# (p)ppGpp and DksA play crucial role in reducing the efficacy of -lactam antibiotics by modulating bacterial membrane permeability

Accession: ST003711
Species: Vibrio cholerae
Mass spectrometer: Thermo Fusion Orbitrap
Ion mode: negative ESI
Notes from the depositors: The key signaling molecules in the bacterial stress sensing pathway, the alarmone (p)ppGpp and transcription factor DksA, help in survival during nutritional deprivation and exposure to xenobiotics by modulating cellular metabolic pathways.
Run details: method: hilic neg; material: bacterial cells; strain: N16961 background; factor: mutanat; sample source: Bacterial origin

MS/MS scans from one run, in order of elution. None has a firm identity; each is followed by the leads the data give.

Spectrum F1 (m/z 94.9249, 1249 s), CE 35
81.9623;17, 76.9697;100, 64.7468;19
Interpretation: Likely inorganic or metal-containing ion. A better scan would help confirm this.

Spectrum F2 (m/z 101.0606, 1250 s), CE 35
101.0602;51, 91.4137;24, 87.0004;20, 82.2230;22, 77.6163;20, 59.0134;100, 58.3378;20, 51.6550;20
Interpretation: Best ion formula, uncertain: C5H9O2-.

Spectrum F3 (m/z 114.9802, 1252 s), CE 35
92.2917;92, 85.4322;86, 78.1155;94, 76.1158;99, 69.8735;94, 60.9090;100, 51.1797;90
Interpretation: Best ion formula, uncertain: CH4ClO4-. Another ion of the same compound would help confirm this. Some main peaks are unassigned, so the spectrum may be mixed. The spectrum may be mixed.

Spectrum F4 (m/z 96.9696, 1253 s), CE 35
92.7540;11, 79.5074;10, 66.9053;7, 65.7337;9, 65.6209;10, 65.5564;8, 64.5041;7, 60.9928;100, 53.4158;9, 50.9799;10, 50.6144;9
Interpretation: Best ion formula, uncertain: CH2ClO3-. A better scan would help confirm this.
Candidates, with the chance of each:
  20% Carbonic acid, O=C(O)O as [M+Cl]-
  9% chloromethanetriol, OC(O)(O)Cl as [M-H]-
  71% other
Assigned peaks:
  60.9928 CHO3- (HCl lost)

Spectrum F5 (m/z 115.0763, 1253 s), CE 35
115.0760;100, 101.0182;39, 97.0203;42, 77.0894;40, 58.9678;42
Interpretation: Best ion formula, uncertain: C6H11O2-. A better scan would help confirm this. Some main peaks are unassigned, so the spectrum may be mixed.

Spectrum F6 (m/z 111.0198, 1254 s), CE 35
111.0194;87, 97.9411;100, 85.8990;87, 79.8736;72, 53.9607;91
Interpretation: Likely inorganic or metal-containing ion. The spectrum may be mixed.

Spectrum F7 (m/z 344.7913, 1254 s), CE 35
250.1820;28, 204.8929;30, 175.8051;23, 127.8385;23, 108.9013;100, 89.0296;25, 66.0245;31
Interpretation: Likely inorganic or metal-containing ion.

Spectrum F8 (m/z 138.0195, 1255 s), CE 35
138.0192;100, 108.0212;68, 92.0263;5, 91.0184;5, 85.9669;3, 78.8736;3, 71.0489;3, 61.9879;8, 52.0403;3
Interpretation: Composition C6H4NO3-; not identified further.

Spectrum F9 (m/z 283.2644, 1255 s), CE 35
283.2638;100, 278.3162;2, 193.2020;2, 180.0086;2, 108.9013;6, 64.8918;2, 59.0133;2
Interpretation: Best ion formula, uncertain: C18H35O2-.

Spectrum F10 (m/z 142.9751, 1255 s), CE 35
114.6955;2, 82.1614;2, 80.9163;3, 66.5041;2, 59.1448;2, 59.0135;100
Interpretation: Best ion formula, uncertain: C2H4ClO5-. Another ion of the same compound would help confirm this. The spectrum may be mixed.

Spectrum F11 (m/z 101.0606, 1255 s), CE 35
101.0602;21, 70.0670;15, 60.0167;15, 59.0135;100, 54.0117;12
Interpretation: C5H9O2-; most likely C5H10O2 as [M-H]-. No structure assigned. A better scan would help confirm this.
Assigned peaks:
  59.0135 C2H3O2- (C3H6 lost)
  101.0602 C5H9O2- (precursor)

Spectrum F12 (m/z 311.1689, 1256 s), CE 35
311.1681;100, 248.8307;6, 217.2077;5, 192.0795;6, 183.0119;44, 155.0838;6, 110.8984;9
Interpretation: Best ion formula, uncertain: C17H27O3S-.
Candidates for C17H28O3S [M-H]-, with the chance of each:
  23% C11-LAS, CCCCCCC(CCCC)c1ccc(S(=O)(=O)O)cc1
  6% 4-undecan-3-ylbenzenesulfonic acid, CCCCCCCCC(CC)c1ccc(S(=O)(=O)O)cc1
  4% 4-undecylbenzenesulfonic acid, CCCCCCCCCCCc1ccc(S(=O)(=O)O)cc1
  67% other
Assigned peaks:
  183.0119 C8H7O3S-
  192.0795 C11H12O3-•
  311.1681 C17H27O3S- (precursor)

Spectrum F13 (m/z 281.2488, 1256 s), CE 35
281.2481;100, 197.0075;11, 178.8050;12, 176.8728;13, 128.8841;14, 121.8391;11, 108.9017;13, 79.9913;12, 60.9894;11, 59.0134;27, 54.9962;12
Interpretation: Best ion formula, uncertain: C18H33O2-.

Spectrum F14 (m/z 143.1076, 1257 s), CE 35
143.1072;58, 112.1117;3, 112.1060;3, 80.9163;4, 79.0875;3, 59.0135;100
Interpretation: C8H15O2-; most likely C8H16O2 as [M-H]-. No structure assigned.
Candidates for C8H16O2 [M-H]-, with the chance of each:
  25% Hexyl acetate, CCCCCCOC(C)=O
  75% other
Assigned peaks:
  59.0135 C2H3O2- (C6H12 lost)
  143.1072 C8H15O2- (precursor)

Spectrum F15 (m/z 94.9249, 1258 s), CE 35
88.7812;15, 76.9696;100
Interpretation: Likely inorganic or metal-containing ion. A better scan would help confirm this.
